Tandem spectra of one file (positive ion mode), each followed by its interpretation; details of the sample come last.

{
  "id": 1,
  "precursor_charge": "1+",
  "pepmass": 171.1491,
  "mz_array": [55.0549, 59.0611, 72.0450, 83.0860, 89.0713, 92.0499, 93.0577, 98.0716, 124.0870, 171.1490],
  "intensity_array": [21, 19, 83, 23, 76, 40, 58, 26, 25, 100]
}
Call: Ion C9H19N2O+, likely [M+H]+ of C9H18N2O; structure open. Confidence 0.85. Retention time: 4.7 min.
Annotated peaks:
  m/z 171.1490 C9H19N2O+ (precursor)
  m/z 93.0577 C6H7N+•
  m/z 92.0499 C6H6N+
  m/z 89.0713 C3H9N2O+
  m/z 83.0860 C6H11+
  m/z 72.0450 C3H6NO+
  m/z 59.0611 C2H7N2+
  m/z 55.0549 C4H7+
Candidates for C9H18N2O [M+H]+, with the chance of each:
  0.34 3-Cyclohexyl-1,1-dimethylurea, CN(C)C(=O)NC1CCCCC1
  0.66 something else

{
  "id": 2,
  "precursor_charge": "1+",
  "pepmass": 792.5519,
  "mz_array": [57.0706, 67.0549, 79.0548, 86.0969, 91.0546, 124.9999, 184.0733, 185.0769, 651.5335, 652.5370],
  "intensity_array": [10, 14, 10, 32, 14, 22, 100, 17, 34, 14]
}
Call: Best ion formula, uncertain: C45H79NO8P+. Confidence 0.85. Retention time: 4.6 min.
Annotated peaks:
  m/z 124.9999 C2H6O4P+
  m/z 91.0546 C7H7+
  m/z 86.0969 C5H12N+
  m/z 79.0548 C6H7+
  m/z 67.0549 C5H7+
  m/z 57.0706 C4H9+

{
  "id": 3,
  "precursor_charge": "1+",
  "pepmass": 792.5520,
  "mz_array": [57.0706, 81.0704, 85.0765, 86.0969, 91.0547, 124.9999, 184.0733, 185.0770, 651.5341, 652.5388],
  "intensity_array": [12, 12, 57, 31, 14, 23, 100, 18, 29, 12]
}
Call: Best ion formula, uncertain: C45H79NO8P+. Likely class: Glycerophospholipids. Confidence 0.85. Retention time: 4.8 min.
Annotated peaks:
  m/z 124.9999 C2H6O4P+
  m/z 91.0547 C7H7+
  m/z 86.0969 C5H12N+
  m/z 81.0704 C6H9+
  m/z 57.0706 C4H9+

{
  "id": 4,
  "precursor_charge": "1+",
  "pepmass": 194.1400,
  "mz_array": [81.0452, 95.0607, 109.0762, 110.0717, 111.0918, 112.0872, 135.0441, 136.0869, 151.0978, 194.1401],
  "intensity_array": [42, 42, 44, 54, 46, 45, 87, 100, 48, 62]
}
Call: Best ion formula, uncertain: C9H16N5+. Confidence 0.57. Retention time: 4.8 min.
Annotated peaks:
  m/z 194.1401 C9H16N5+ (precursor)
  m/z 151.0978 C7H11N4+
  m/z 136.0869 C7H10N3+
  m/z 112.0872 C5H10N3+
  m/z 111.0918 C6H11N2+
  m/z 110.0717 C5H8N3+
  m/z 109.0762 C6H9N2+
  m/z 95.0607 C5H7N2+
  m/z 81.0452 C4H5N2+

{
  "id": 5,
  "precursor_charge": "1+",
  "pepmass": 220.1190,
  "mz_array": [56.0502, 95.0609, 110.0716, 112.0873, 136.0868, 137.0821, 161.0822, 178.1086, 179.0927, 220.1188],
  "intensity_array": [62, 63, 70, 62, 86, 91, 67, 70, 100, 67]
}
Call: Best ion formula, uncertain: C10H14N5O+. This scan alone may not settle the call. Confidence 0.86. Retention time: 4.9 min.
Annotated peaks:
  m/z 220.1188 C10H14N5O+ (precursor)
  m/z 179.0927 C8H11N4O+
  m/z 178.1086 C8H12N5+
  m/z 161.0822 C8H9N4+
  m/z 137.0821 C6H9N4+
  m/z 136.0868 C7H10N3+
  m/z 112.0873 C5H10N3+
  m/z 110.0716 C5H8N3+
  m/z 95.0609 C5H7N2+
  m/z 56.0502 C3H6N+

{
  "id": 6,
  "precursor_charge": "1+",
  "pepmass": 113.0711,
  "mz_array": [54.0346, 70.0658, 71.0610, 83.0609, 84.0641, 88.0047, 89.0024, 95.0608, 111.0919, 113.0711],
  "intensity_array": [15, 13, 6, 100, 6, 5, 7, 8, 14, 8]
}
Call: Ion C5H9N2O+, likely [M+H]+ of C5H8N2O; structure open. Confidence 0.74. Retention time: 4.6 min.
Annotated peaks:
  m/z 113.0711 C5H9N2O+ (precursor)
  m/z 95.0608 C5H7N2+
  m/z 83.0609 C4H7N2+
  m/z 71.0610 C3H7N2+
  m/z 70.0658 C4H8N+
  m/z 54.0346 C3H4N+
Candidates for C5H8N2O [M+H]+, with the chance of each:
  0.05 2H-pyrimidin-1-ylmethanol, OCN1C=CC=NC1
  0.05 3-(2-oxoethylamino)propanenitrile, N#CCCNCC=O
  0.90 something else

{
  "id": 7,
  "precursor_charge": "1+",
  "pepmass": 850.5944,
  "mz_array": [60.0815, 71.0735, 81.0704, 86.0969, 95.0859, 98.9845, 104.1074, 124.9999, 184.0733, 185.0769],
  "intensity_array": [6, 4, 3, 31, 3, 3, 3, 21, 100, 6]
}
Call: A weak lead: PC 40:6;O, C48H84NO9P, [M+H]+. Confidence 0.68. Retention time: 4.9 min.
Annotated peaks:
  m/z 124.9999 C2H6O4P+
  m/z 86.0969 C5H12N+
  m/z 60.0815 C3H10N+

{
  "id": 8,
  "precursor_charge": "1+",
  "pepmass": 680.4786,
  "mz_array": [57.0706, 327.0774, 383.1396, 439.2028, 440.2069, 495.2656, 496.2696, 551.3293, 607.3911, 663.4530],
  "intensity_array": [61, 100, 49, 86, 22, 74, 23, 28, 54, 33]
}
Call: Likely Tris(2,4-di-tert-butylphenyl)phosphate, CC(C)(C)c1ccc(OP(=O)(Oc2ccc(C(C)(C)C)cc2C(C)(C)C)Oc2ccc(C(C)(C)C)cc2C(C)(C)C)c(C(C)(C)C)c1 (C42H63O4P, [M+NH4]+). Likely class: Organic phosphoric acids and derivatives. Confidence 0.72. Retention time: 4.9 min.
Annotated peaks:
  m/z 663.4530 C42H64O4P+
  m/z 607.3911 C38H56O4P+
  m/z 551.3293 C34H48O4P+
  m/z 495.2656 C30H40O4P+
  m/z 439.2028 C26H32O4P+
  m/z 327.0774 C18H16O4P+
  m/z 57.0706 C4H9+ (piece *C(C)(C)C)
Candidates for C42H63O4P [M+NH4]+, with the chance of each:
  0.72 Tris(2,4-di-tert-butylphenyl)phosphate, CC(C)(C)c1ccc(OP(=O)(Oc2ccc(C(C)(C)C)cc2C(C)(C)C)Oc2ccc(C(C)(C)C)cc2C(C)(C)C)c(C(C)(C)C)c1
  0.28 something else

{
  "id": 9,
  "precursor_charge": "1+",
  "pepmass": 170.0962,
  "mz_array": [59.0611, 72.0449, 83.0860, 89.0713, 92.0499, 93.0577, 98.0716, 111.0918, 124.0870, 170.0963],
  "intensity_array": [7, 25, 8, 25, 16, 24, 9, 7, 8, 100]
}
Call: Ion formula C12H12N+; adduct and structure open. Retention time: 4.4 min.

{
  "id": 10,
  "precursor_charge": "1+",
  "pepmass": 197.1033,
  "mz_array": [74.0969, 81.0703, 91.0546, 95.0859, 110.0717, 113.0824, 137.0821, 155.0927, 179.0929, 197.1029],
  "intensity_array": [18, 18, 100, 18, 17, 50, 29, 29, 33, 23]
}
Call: Ion C8H13N4O2+, likely [M+H]+ of C8H12N4O2; structure open. This scan alone may not settle the call. Confidence 0.82. Retention time: 4.6 min.
Annotated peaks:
  m/z 197.1029 C8H13N4O2+ (precursor)
  m/z 179.0929 C8H11N4O+
  m/z 155.0927 C6H11N4O+
  m/z 137.0821 C6H9N4+
  m/z 113.0824 C4H9N4+
  m/z 110.0717 C5H8N3+
  m/z 81.0703 C6H9+

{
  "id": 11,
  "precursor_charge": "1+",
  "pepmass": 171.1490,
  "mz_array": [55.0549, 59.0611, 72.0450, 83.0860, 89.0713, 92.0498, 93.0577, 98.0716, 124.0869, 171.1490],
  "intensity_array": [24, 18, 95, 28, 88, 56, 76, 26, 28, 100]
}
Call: Ion C9H19N2O+, likely [M+H]+ of C9H18N2O; structure open. Confidence 0.87. Retention time: 4.5 min.
Annotated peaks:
  m/z 93.0577 C6H7N+•
  m/z 92.0498 C6H6N+
  m/z 89.0713 C3H9N2O+
  m/z 83.0860 C6H11+
  m/z 72.0450 C3H6NO+
  m/z 59.0611 C2H7N2+
  m/z 55.0549 C4H7+
Candidates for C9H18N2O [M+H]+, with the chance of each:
  0.35 3-Cyclohexyl-1,1-dimethylurea, CN(C)C(=O)NC1CCCCC1
  0.65 something else

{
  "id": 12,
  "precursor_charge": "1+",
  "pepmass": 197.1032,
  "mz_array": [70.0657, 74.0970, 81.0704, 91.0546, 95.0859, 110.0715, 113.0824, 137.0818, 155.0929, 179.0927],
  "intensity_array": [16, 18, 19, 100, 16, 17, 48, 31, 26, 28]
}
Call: Ion C8H13N4O2+, likely [M+H]+ of C8H12N4O2; structure open. This scan alone may not settle the call. Confidence 0.84. Retention time: 4.4 min.
Annotated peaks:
  m/z 179.0927 C8H11N4O+
  m/z 155.0929 C6H11N4O+
  m/z 137.0818 C6H9N4+
  m/z 113.0824 C4H9N4+
  m/z 110.0715 C5H8N3+
  m/z 81.0704 C6H9+
  m/z 70.0657 C4H8N+

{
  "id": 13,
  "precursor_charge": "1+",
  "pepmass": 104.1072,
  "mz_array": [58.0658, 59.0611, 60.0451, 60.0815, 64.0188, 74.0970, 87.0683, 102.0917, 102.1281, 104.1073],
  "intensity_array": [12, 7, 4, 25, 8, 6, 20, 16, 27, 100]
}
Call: Best ion formula, uncertain: C5H14NO+. Retention time: 4.7 min.

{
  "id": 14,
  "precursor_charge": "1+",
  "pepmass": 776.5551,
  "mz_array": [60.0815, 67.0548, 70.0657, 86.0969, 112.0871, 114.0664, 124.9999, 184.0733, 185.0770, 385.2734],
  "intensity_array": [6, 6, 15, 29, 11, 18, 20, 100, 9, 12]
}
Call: Best ion formula, uncertain: C45H79NO7P+. This scan alone may not settle the call. Confidence 0.74. Retention time: 4.8 min.
Annotated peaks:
  m/z 124.9999 C2H6O4P+
  m/z 86.0969 C5H12N+
  m/z 70.0657 C4H8N+
  m/z 67.0548 C5H7+
  m/z 60.0815 C3H10N+

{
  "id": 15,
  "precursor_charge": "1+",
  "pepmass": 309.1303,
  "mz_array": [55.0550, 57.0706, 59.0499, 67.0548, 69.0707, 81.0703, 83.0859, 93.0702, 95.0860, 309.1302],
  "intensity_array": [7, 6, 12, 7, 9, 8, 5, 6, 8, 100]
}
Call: Best ion formula, uncertain: C14H22NaO6+. This ion alone may not settle the call. Confidence 0.53. Retention time: 4.7 min.
Annotated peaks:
  m/z 309.1302 C14H22NaO6+ (precursor)
  m/z 95.0860 C7H11+
  m/z 93.0702 C7H9+
  m/z 83.0859 C6H11+
  m/z 81.0703 C6H9+
  m/z 69.0707 C5H9+
  m/z 67.0548 C5H7+
  m/z 59.0499 C3H7O+
  m/z 57.0706 C4H9+
  m/z 55.0550 C4H7+

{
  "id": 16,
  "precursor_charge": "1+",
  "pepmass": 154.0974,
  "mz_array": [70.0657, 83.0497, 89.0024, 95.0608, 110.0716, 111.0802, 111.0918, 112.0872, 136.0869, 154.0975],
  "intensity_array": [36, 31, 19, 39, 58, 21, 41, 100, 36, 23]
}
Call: Tentatively N-Acetylhistamine, CC(=O)NCCc1c[nH]cn1 (C7H11N3O, [M+H]+). Confidence 0.58. Retention time: 4.4 min.
Annotated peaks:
  m/z 154.0975 C7H12N3O+ (precursor)
  m/z 136.0869 C7H10N3+
  m/z 112.0872 C5H10N3+
  m/z 111.0918 C6H11N2+
  m/z 110.0716 C5H8N3+
  m/z 95.0608 C5H7N2+
  m/z 83.0497 C5H7O+
  m/z 70.0657 C4H8N+
Candidates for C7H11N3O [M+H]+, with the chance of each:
  0.58 N-Acetylhistamine, CC(=O)NCCc1c[nH]cn1
  0.42 something else

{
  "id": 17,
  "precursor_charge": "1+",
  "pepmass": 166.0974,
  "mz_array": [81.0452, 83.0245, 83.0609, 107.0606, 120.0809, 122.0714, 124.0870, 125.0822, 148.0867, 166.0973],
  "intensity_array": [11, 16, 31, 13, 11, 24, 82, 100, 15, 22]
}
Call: Best ion formula, uncertain: C8H12N3O+. Confidence 0.54. Retention time: 4.7 min.
Annotated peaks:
  m/z 166.0973 C8H12N3O+ (precursor)
  m/z 148.0867 C8H10N3+
  m/z 124.0870 C6H10N3+
  m/z 122.0714 C6H8N3+
  m/z 107.0606 C6H7N2+
  m/z 83.0609 C4H7N2+
  m/z 83.0245 C3H3N2O+
  m/z 81.0452 C4H5N2+

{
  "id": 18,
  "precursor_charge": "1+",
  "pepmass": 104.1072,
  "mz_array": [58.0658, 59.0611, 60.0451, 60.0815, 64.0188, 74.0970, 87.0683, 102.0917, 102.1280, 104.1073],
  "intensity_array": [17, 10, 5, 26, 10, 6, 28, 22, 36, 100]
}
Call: Best ion formula, uncertain: C5H14NO+. Possibly formed in the source. Retention time: 4.3 min.

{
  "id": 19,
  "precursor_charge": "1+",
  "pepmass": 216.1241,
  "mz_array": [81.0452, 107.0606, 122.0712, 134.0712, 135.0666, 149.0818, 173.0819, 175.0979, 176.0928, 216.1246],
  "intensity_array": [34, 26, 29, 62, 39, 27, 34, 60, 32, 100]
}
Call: Best ion formula, uncertain: C11H14N5+. This scan alone may not settle the call. Confidence 0.75. Retention time: 4.8 min.
Annotated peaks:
  m/z 216.1246 C11H14N5+ (precursor)
  m/z 176.0928 C8H10N5+
  m/z 175.0979 C9H11N4+
  m/z 173.0819 C9H9N4+
  m/z 149.0818 C7H9N4+
  m/z 135.0666 C6H7N4+
  m/z 134.0712 C7H8N3+
  m/z 122.0712 C6H8N3+
  m/z 107.0606 C6H7N2+
  m/z 81.0452 C4H5N2+

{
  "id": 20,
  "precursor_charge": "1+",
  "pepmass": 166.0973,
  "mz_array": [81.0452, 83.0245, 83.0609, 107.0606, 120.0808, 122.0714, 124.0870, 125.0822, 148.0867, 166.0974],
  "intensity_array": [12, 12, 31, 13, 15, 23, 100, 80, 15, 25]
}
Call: Ion C8H12N3O+, likely [M+H]+ of C8H11N3O; structure open. Confidence 0.84. Retention time: 4.4 min.
Annotated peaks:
  m/z 166.0974 C8H12N3O+ (precursor)
  m/z 148.0867 C8H10N3+
  m/z 124.0870 C6H10N3+
  m/z 122.0714 C6H8N3+
  m/z 107.0606 C6H7N2+
  m/z 83.0609 C4H7N2+
  m/z 83.0245 C3H3N2O+
  m/z 81.0452 C4H5N2+
Candidates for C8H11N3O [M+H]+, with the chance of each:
  0.09 N-(2,5-dimethylpyrimidin-4-yl)acetamide, CC(=O)Nc1nc(C)ncc1C (in silico)
  0.04 CC(=O)Nc1cnc(C)nc1C (in silico)
  0.04 CC(=O)Nc1nc(C)cnc1C (in silico)
  0.83 something else

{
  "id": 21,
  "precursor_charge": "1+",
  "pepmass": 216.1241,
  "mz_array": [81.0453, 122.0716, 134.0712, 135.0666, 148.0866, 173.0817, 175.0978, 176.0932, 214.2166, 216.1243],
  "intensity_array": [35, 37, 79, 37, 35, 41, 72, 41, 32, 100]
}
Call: Best ion formula, uncertain: C11H14N5+. Confidence 0.57. Retention time: 4.6 min.
Annotated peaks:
  m/z 216.1243 C11H14N5+ (precursor)
  m/z 176.0932 C8H10N5+
  m/z 175.0978 C9H11N4+
  m/z 173.0817 C9H9N4+
  m/z 148.0866 C8H10N3+
  m/z 135.0666 C6H7N4+
  m/z 134.0712 C7H8N3+
  m/z 122.0716 C6H8N3+
  m/z 81.0453 C4H5N2+

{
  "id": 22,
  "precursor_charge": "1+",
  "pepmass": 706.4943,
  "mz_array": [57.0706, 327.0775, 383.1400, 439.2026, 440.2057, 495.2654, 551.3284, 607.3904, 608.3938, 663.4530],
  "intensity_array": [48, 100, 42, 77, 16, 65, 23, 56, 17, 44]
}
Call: Small ions: 57.0706 C4H9+. Retention time: 4.8 min.

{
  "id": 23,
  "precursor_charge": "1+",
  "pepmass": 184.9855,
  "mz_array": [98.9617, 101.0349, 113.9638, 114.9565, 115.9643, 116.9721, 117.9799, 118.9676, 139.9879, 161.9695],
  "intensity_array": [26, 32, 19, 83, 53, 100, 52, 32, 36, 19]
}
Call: Reads as inorganic or metal-containing ion. Confidence 0.80. Retention time: 4.7 min.

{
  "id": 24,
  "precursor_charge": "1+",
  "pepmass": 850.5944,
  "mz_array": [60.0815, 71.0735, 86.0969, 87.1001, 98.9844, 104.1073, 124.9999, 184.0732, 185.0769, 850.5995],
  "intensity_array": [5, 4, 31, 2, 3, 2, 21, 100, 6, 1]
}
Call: A weak lead: PC 40:6;O, C48H84NO9P, [M+H]+. Confidence 0.68. Retention time: 4.6 min.
Annotated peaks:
  m/z 850.5995 C48H85NO9P+ (precursor)
  m/z 124.9999 C2H6O4P+
  m/z 86.0969 C5H12N+
  m/z 60.0815 C3H10N+

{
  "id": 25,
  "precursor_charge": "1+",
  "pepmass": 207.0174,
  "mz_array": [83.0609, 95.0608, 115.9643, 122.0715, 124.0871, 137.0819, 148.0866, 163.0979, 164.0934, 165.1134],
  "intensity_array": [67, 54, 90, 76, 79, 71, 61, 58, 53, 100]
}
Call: Small ions: 95.0608 C5H7N2+, 83.0609 C4H7N2+. Retention time: 4.6 min.

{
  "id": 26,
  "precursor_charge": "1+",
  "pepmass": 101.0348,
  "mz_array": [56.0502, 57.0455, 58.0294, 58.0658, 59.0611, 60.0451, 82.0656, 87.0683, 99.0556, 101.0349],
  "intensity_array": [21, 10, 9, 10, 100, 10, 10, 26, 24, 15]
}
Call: Ion C3H5N2O2+, likely [M+H]+ of C3H4N2O2; structure open. Much of the strong signal is not assigned to this ion. Retention time: 4.3 min.

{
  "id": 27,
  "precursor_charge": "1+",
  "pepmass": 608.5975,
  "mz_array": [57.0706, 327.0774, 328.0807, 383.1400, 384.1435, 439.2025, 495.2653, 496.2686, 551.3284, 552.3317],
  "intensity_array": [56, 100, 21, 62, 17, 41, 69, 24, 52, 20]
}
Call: Ion formula C39H78NO3+; adduct and structure open. This scan alone may not settle the call. Much of the strong signal is not assigned to this ion. Retention time: 4.7 min.

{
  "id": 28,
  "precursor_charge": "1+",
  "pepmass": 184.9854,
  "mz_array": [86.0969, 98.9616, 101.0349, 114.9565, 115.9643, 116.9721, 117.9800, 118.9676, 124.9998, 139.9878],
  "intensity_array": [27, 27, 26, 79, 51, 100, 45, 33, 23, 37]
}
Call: Reads as inorganic or metal-containing ion. Confidence 0.80. Retention time: 4.3 min.

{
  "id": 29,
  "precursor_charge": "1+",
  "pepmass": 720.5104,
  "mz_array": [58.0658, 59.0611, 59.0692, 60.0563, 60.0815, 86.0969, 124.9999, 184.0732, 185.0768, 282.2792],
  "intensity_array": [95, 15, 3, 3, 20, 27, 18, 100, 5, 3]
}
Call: Small ions: 86.0969 C5H12N+, 60.0815 C3H10N+, 59.0611 C2H7N2+, 58.0658 C3H8N+. Retention time: 4.7 min.

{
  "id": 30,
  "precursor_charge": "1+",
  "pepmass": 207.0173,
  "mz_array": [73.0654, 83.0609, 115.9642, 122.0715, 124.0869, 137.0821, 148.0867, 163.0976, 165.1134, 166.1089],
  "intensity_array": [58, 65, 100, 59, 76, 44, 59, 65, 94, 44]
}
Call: Small ions: 83.0609 C4H7N2+. Retention time: 4.4 min.

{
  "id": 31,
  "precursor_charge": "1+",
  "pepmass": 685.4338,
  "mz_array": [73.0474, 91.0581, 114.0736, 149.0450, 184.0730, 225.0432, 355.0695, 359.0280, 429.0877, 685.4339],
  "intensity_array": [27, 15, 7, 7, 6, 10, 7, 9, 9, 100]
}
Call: Ion formula C42H63NaO4P+; adduct and structure open. This ion alone may not settle the call. Retention time: 4.9 min.

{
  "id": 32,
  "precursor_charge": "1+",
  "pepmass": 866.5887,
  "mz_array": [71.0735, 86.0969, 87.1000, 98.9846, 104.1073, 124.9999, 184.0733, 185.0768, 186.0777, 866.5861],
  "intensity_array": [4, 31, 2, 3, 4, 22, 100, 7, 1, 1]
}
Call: A weak lead: PC 40:6;O2, C48H84NO10P, [M+H]+. Confidence 0.70. Retention time: 4.4 min.
Annotated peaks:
  m/z 866.5861 C48H85NO10P+ (precursor)
  m/z 124.9999 C2H6O4P+
  m/z 86.0969 C5H12N+

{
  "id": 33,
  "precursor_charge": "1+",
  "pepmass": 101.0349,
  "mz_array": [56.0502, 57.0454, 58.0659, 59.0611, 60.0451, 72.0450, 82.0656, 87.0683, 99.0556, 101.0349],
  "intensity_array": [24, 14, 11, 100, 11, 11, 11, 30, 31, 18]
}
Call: Ion C3H5N2O2+, likely [M+H]+ of C3H4N2O2; structure open. Much of the strong signal is not assigned to this ion. Retention time: 4.7 min.

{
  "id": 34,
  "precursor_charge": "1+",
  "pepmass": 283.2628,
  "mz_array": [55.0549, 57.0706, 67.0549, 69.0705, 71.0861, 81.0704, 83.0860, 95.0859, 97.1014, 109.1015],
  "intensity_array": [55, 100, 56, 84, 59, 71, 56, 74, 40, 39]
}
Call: Ion C18H35O2+, likely [M+H]+ of C18H34O2; structure open. Likely class: Fatty Acyls. Confidence 0.81. Retention time: 4.8 min.
Annotated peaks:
  m/z 109.1015 C8H13+
  m/z 97.1014 C7H13+
  m/z 95.0859 C7H11+
  m/z 83.0860 C6H11+
  m/z 81.0704 C6H9+
  m/z 71.0861 C5H11+
  m/z 69.0705 C5H9+
  m/z 67.0549 C5H7+
  m/z 57.0706 C4H9+
  m/z 55.0549 C4H7+

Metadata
Sample origin: Mus musculus
Acquired on: Q Exactive
Preparation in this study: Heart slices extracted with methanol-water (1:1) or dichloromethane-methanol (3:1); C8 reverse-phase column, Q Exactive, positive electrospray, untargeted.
Sample metadata: method: C8 column, positive mode, Q Exactive; extract: methanol-water (1:1); latitude and longitude as deposited: 35.19 N, 97.44 W; material: heart slices
Data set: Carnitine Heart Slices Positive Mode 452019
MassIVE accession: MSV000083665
